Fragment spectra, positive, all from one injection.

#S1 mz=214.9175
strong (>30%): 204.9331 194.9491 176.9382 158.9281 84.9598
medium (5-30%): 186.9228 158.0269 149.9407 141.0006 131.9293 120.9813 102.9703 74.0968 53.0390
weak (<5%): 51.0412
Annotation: Reads as inorganic or metal-containing ion. tR 285 s.

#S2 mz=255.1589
strong (>30%): 195.1380 [C12H19O2+ (C2H4O2 lost)]
medium (5-30%): 255.1584 [C14H23O4+ (precursor)] 250.9386 232.9285 204.9332 194.9495 176.9378 167.1430 [C11H19O+ (C3H4O3 lost)] 158.9282 151.1485 [C11H19+] 149.1324 [C11H17+] 139.0753 [C8H11O2+] 137.0959 [C9H13O+] 125.0961 [C8H13O+] 109.1013 [C8H13+] 84.9599 57.0704 [C4H9+]
weak (<5%): 222.9437 214.9176 123.1169 123.0804 95.0856 [C7H11+]
Annotation: Ion C14H23O4+, likely [M+H]+ of C14H22O4; structure open. tR 285 s.

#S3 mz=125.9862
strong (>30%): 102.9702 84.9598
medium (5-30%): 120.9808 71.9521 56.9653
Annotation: Likely calcium adduct ion: CaC3H4NO2+. tR 293 s.

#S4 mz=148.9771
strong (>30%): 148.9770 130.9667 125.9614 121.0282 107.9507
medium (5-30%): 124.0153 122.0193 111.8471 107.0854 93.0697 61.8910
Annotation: Reads as inorganic or metal-containing ion. tR 266 s.

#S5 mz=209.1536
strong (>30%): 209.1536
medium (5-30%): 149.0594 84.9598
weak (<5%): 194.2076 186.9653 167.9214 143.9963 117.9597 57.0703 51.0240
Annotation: Ion formula probably C13H21O2+. This scan alone may not settle the call. tR 304 s.

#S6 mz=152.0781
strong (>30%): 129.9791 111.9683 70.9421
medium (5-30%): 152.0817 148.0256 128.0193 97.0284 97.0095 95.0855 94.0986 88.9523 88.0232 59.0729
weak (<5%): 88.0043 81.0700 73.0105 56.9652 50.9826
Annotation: No confident formula. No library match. tR 301 s.

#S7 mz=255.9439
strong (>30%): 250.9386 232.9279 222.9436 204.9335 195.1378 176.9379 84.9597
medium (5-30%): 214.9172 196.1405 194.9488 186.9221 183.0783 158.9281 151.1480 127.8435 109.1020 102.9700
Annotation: Reads as inorganic or metal-containing ion. tR 294 s.

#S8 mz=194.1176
strong (>30%): 194.1176 [C11H16NO2+ (precursor)] 135.0440 [C8H7O2+ (C3H9N lost)]
medium (5-30%): 138.0662 71.9522 58.0656 [C3H8N+]
weak (<5%): 136.0476 130.9890 111.9683 107.0490
Annotation: [M]+ of C11H16NO2; best candidate, uncertain: (4-carboxyphenyl)methyl-trimethylazanium, C[N+](C)(C)Cc1ccc(C(=O)O)cc1. tR 274 s.
Candidates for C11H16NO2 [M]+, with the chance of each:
0.57 (4-carboxyphenyl)methyl-trimethylazanium, C[N+](C)(C)Cc1ccc(C(=O)O)cc1
0.06 (3-carboxyphenyl)methyl-trimethylazanium, C[N+](C)(C)Cc1cccc(C(=O)O)c1
0.37 none of these

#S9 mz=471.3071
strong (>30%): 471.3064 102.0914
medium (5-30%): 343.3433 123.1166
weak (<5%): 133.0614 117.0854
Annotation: Formula candidates: C24H43N2O7+ 0.22. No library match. tR 266 s.

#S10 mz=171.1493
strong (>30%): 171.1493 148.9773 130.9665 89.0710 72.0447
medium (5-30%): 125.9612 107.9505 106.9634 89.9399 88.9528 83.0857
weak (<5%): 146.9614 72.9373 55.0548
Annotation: Ion formula probably C9H19N2O+. tR 276 s.

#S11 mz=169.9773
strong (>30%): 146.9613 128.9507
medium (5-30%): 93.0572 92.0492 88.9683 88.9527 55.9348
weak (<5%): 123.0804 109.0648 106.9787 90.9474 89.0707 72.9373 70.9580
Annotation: Reads as inorganic or metal-containing ion. tR 292 s.

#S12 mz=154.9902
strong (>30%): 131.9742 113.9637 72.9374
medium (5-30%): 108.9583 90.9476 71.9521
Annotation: Reads as inorganic or metal-containing ion. tR 279 s.

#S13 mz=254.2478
strong (>30%): 254.2476 [C16H32NO+ (precursor)]
medium (5-30%): 195.1374 100.0756 [C5H10NO+] 86.0601 [C4H8NO+] 83.0858 [C6H11+]
weak (<5%): 182.0584 84.9597
Annotation: The ion is C16H32NO+. tR 306 s.

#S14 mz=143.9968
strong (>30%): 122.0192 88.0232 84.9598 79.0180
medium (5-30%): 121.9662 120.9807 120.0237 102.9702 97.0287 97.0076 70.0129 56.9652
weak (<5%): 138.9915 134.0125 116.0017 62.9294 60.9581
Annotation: No confident formula. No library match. tR 296 s.

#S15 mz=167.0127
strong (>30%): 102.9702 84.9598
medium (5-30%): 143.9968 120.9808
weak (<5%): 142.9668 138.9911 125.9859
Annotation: Reads as inorganic or metal-containing ion. tR 298 s.

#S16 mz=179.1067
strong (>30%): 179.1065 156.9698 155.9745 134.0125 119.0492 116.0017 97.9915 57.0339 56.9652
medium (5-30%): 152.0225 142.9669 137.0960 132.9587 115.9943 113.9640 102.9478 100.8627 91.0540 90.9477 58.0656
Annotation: Ion formula probably C11H15O2+. This scan alone may not settle the call. Much of the strong signal is not assigned to this ion. tR 303 s.

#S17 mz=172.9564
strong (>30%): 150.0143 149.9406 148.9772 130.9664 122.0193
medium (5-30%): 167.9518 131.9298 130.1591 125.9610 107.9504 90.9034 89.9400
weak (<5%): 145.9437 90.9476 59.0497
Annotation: Reads as inorganic or metal-containing ion. tR 286 s.

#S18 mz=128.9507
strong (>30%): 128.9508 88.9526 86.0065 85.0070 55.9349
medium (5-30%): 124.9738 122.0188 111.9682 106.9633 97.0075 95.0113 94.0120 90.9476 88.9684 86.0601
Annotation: Reads as inorganic or metal-containing ion. tR 290 s.

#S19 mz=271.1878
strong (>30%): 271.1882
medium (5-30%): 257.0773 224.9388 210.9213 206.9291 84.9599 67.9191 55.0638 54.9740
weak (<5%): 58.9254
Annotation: Reads as inorganic or metal-containing ion. This scan alone may not settle the call. tR 274 s.

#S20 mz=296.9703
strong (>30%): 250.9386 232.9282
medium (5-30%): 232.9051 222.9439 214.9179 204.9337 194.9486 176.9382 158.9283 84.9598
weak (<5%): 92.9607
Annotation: Reads as inorganic or metal-containing ion. tR 293 s.

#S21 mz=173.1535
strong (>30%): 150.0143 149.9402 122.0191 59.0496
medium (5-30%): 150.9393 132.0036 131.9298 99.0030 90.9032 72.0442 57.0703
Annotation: The ion is C10H21O2+. Much of the strong signal is not assigned to this ion. tR 280 s.

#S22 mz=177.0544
strong (>30%): 149.0234 [C8H5O3+ (C2H4 lost)]
medium (5-30%): 172.9521 159.1169 119.0489 [C8H7O+ (C2H2O2 lost)] 88.0218 58.0654
weak (<5%): 112.8874 75.0713 67.9075 60.9370
Annotation: The ion is C10H9O3+. This scan alone may not settle the call. tR 298 s.
Candidates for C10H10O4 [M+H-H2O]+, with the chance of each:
0.26 Monoethyl phthalate, CCOC(=O)c1ccccc1C(=O)O
0.74 none of these

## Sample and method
Acquired on: Q Exactive
Run type: standard
Method: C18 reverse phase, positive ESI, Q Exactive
Data set: ONR Primary Bile acids
Tags: GNPS, Metabolomics, Bile acids
Repository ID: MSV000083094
